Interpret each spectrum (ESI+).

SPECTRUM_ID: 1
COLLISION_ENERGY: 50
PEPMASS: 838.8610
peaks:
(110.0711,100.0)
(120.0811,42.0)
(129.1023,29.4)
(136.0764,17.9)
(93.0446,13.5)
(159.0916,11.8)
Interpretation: Fragments with one fitting formula: 159.0916 C10H11N2+, 129.1023 C6H13N2O+, 120.0811 C8H10N+, 110.0711 C5H8N3+, 93.0446 C5H5N2+. Formula: undetermined. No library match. RT = 15.9 min

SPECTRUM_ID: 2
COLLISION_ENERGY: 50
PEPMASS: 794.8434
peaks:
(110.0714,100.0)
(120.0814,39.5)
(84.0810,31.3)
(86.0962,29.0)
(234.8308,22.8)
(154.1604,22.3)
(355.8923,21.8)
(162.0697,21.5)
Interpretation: Fragments with one fitting formula: 110.0714 C5H8N3+, 86.0962 C5H12N+, 84.0810 C5H10N+. Formula: undetermined. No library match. The spectrum may be mixed. RT = 15.9 min

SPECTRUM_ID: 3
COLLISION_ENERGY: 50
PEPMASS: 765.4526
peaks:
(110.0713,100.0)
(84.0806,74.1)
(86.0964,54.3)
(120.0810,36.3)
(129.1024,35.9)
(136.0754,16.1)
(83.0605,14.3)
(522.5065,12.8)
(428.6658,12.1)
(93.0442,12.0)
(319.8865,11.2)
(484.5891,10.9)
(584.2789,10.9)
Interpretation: Fragments with one fitting formula: 136.0754 C8H10NO+, 129.1024 C6H13N2O+, 120.0810 C8H10N+, 110.0713 C5H8N3+, 93.0442 C5H5N2+, 86.0964 C5H12N+, 84.0806 C5H10N+, 83.0605 C4H7N2+. Formula: undetermined. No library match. RT = 16.0 min

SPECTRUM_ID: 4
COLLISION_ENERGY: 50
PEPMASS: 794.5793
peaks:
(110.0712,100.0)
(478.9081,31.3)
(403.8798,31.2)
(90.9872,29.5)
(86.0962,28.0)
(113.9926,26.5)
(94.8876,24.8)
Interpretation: Fragments with one fitting formula: 110.0712 C5H8N3+, 86.0962 C5H12N+. Formula: undetermined. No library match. The spectrum may be mixed. RT = 16.0 min

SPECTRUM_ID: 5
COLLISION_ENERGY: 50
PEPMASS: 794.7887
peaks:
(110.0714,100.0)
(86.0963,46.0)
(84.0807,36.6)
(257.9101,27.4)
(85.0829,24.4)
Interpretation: Fragments with one fitting formula: 110.0714 C5H8N3+, 86.0963 C5H12N+, 84.0807 C5H10N+. Formula: undetermined. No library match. The spectrum may be mixed. RT = 16.1 min

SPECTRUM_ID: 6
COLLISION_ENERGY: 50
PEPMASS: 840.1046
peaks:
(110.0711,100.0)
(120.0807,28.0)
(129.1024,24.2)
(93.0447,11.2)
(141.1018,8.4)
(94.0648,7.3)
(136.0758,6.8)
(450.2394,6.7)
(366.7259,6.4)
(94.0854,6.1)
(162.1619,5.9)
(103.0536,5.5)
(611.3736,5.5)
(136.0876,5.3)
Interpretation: Fragments with one fitting formula: 141.1018 C7H13N2O+, 136.0758 C8H10NO+, 129.1024 C6H13N2O+, 120.0807 C8H10N+, 110.0711 C5H8N3+, 94.0648 C6H8N+, 93.0447 C5H5N2+. Formula: undetermined. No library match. The spectrum may be mixed. RT = 16.3 min

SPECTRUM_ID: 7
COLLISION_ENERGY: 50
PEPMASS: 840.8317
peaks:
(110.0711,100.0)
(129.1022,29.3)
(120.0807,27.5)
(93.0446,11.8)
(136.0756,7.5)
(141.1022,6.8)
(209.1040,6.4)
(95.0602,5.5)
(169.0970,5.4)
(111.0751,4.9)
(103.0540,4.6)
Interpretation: Fragments with one fitting formula: 169.0970 C8H13N2O2+, 141.1022 C7H13N2O+, 136.0756 C8H10NO+, 129.1022 C6H13N2O+, 120.0807 C8H10N+, 110.0711 C5H8N3+, 95.0602 C5H7N2+, 93.0446 C5H5N2+. Formula: undetermined. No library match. The spectrum may be mixed. RT = 16.5 min

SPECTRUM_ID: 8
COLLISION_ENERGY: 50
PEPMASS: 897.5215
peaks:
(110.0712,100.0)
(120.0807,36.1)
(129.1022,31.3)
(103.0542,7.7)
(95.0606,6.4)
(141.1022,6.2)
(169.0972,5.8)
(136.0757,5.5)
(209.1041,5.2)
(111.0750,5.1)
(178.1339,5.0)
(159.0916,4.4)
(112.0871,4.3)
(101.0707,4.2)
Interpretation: Fragments with one fitting formula: 169.0972 C8H13N2O2+, 141.1022 C7H13N2O+, 136.0757 C8H10NO+, 129.1022 C6H13N2O+, 120.0807 C8H10N+, 110.0712 C5H8N3+, 103.0542 C8H7+, 95.0606 C5H7N2+. Formula: undetermined. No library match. RT = 16.5 min

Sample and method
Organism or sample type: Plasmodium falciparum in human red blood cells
Instrument: Thermo Orbitrap Exploris 240
Sample metadata: dose: 41 µM; health: infected; time: 12 h; strain: PfD7-GFP; material: red blood cells; chromatography: HILIC; Atlantis Premier BEH Z-HILIC (100 x 2.1mm, 1.7um)
Study: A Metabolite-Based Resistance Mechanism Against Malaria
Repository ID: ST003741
